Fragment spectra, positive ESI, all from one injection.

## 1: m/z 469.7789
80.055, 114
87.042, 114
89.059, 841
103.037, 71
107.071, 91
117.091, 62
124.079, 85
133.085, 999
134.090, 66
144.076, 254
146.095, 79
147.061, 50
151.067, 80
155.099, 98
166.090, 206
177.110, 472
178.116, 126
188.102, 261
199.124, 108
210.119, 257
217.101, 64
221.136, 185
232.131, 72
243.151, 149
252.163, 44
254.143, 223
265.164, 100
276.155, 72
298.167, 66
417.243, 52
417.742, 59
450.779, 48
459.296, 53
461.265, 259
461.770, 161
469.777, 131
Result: Small ions: 107.071 C4H11O3+, 89.059 C4H9O2+. Often a marker: 89.059 (polyethylene glycol unit); isomers are possible. RT 3.4 min.

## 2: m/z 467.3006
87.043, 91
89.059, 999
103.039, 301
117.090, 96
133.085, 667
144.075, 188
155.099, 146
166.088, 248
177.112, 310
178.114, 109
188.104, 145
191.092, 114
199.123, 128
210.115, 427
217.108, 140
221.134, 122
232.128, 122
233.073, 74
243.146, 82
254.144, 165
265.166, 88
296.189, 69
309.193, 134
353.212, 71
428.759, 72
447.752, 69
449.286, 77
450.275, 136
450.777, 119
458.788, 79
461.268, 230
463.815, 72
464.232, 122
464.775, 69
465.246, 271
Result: Tentative composition C26H43O7+. This scan alone may not settle the call. RT 3.5 min.

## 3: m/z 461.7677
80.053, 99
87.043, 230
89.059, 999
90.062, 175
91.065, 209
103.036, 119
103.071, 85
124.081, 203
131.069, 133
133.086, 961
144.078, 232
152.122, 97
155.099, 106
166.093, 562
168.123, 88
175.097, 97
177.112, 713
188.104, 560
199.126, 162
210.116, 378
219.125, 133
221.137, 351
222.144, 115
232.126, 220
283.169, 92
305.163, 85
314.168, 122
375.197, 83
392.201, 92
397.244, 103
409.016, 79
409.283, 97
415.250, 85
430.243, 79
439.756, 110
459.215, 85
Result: Small ions: 89.059 C4H9O2+, 87.043 C4H7O2+. Often a marker: 89.059 (polyethylene glycol unit); isomers are possible. RT 3.5 min.

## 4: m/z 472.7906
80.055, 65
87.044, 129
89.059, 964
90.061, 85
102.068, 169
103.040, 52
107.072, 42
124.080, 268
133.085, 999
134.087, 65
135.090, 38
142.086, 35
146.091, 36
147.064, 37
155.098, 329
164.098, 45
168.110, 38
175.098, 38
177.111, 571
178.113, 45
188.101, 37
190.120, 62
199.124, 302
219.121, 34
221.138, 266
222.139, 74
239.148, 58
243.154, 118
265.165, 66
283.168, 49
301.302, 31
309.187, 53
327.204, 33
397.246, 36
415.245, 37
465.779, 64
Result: Small ions: 103.040 C4H7O3+, 89.059 C4H9O2+, 87.044 C4H7O2+. Often a marker: 89.059 (polyethylene glycol unit); isomers are possible. RT 3.5 min.

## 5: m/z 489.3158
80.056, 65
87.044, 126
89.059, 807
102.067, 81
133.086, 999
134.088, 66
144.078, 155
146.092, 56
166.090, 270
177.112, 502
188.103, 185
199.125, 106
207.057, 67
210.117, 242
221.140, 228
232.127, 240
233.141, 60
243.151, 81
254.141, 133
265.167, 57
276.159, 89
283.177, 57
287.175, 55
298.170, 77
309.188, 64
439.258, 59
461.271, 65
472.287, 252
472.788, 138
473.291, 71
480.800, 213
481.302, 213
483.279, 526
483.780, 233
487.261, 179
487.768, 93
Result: Losses from the precursor: NH3 to 472.287. Small ions: 133.086 C6H13O3+, 89.059 C4H9O2+, 87.044 C4H7O2+. Often a marker: 133.086 (polyethylene glycol unit), 89.059 (polyethylene glycol unit); isomers are possible. RT 3.5 min.

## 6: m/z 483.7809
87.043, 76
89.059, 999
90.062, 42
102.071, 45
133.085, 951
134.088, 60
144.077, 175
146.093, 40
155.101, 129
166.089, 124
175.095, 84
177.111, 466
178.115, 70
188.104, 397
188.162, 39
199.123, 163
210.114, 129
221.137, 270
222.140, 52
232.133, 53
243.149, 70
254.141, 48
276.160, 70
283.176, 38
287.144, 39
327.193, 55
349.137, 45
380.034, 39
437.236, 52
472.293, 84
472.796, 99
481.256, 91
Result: Small ions: 89.059 C4H9O2+, 87.043 C4H7O2+. Often a marker: 89.059 (polyethylene glycol unit); isomers are possible. RT 3.5 min.

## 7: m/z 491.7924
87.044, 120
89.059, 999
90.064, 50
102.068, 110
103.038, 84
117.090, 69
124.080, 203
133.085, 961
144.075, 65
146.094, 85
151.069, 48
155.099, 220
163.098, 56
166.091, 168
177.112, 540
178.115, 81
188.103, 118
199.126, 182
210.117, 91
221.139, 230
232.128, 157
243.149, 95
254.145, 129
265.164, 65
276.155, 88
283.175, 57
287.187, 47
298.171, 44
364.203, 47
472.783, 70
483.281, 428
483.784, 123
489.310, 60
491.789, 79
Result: Small ions: 103.038 C4H7O3+, 89.059 C4H9O2+, 87.044 C4H7O2+. Often a marker: 89.059 (polyethylene glycol unit); isomers are possible. RT 3.5 min.

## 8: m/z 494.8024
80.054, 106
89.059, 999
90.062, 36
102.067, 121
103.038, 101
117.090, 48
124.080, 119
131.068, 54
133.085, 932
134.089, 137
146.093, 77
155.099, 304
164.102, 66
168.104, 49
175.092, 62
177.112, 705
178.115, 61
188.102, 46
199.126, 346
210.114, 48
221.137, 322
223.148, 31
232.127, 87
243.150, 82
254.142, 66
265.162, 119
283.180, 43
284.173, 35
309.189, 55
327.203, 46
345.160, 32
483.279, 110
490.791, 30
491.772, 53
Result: Small ions: 103.038 C4H7O3+, 89.059 C4H9O2+. Often a marker: 89.059 (polyethylene glycol unit); isomers are possible. RT 3.5 min.

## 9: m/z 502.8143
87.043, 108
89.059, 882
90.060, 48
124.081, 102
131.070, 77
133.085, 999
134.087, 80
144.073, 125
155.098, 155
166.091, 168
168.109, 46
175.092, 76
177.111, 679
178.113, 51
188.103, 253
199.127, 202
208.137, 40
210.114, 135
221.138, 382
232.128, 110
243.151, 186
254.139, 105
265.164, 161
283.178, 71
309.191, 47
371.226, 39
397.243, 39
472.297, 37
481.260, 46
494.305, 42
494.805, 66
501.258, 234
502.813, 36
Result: Small ions: 89.059 C4H9O2+, 87.043 C4H7O2+. Often a marker: 89.059 (polyethylene glycol unit); isomers are possible. RT 3.5 min.

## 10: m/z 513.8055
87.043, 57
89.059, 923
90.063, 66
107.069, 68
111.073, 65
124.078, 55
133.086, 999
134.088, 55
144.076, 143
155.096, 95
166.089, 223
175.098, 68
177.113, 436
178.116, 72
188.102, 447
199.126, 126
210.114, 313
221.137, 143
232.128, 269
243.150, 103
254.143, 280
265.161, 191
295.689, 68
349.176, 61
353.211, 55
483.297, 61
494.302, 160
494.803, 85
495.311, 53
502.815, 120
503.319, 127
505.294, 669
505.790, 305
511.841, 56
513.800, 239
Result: Small ions: 144.076 C5H10N3O2+, 89.059 C4H9O2+. Often a marker: 89.059 (polyethylene glycol unit); isomers are possible. RT 3.5 min.

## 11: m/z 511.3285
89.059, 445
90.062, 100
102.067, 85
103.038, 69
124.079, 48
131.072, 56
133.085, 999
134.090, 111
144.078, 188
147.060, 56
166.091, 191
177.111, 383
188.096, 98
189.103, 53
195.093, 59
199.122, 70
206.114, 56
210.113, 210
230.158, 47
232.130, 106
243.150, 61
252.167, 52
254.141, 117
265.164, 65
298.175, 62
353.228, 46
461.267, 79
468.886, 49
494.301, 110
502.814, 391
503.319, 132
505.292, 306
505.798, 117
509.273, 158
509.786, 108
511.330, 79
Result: Tentative composition C28H47O8+. This scan alone may not settle the call. (p = 0.77). RT 3.5 min.
Peak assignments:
- 103.038: C4H7O3+
- 265.164: C12H25O6+
- 511.330: C28H47O8+ precursor

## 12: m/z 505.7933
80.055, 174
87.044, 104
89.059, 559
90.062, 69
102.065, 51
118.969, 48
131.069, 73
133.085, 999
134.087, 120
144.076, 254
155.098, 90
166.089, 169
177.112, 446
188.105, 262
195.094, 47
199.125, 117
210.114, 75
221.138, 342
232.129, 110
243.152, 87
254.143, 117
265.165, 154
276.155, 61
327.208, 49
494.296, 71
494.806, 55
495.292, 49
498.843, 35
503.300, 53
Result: Small ions: 89.059 C4H9O2+, 87.044 C4H7O2+. Often a marker: 89.059 (polyethylene glycol unit); isomers are possible. RT 3.5 min.

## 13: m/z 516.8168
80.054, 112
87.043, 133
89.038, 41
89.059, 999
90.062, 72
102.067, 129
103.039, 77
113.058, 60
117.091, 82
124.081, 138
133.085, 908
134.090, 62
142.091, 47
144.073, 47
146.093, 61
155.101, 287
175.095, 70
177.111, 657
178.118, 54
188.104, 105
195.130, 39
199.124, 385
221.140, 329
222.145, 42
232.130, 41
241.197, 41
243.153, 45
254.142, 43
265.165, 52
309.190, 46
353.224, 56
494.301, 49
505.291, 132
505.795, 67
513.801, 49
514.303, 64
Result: Small ions: 103.039 C4H7O3+, 89.059 C4H9O2+. Often a marker: 89.059 (polyethylene glycol unit); isomers are possible. RT 3.5 min.

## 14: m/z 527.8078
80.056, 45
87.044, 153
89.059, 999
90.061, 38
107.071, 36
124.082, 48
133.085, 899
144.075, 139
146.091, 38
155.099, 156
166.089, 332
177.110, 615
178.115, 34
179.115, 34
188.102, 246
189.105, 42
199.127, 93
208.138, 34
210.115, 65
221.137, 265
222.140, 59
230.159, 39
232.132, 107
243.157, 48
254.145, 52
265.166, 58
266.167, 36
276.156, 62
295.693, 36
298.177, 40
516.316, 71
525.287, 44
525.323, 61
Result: Small ions: 89.059 C4H9O2+, 87.044 C4H7O2+. Often a marker: 89.059 (polyethylene glycol unit); isomers are possible. RT 3.5 min.

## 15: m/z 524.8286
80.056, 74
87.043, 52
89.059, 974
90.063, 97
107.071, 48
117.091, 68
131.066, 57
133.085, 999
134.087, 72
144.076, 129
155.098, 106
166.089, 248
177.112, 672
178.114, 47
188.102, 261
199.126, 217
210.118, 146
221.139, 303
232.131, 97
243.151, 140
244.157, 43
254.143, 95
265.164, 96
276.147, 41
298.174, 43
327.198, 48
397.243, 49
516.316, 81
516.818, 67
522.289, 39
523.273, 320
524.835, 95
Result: Small ions: 144.076 C5H10N3O2+, 117.091 C6H13O2+, 89.059 C4H9O2+, 87.043 C4H7O2+. Often a marker: 89.059 (polyethylene glycol unit); isomers are possible. RT 3.6 min.

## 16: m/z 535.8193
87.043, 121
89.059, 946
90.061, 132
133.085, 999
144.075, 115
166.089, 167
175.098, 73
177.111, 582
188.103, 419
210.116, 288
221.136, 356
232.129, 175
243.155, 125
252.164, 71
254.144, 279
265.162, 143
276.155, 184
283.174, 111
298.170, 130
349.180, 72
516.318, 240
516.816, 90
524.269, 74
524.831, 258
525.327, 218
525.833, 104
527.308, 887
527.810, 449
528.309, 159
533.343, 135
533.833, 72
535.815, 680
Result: Small ions: 89.059 C4H9O2+, 87.043 C4H7O2+. Often a marker: 89.059 (polyethylene glycol unit); isomers are possible. RT 3.6 min.

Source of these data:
Source: Homo sapiens
Instrument: maXis
Study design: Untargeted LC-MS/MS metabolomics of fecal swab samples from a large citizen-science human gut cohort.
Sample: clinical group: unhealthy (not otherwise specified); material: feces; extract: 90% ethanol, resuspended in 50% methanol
Title: AmericanGut3K dataset
Keywords: Fecal
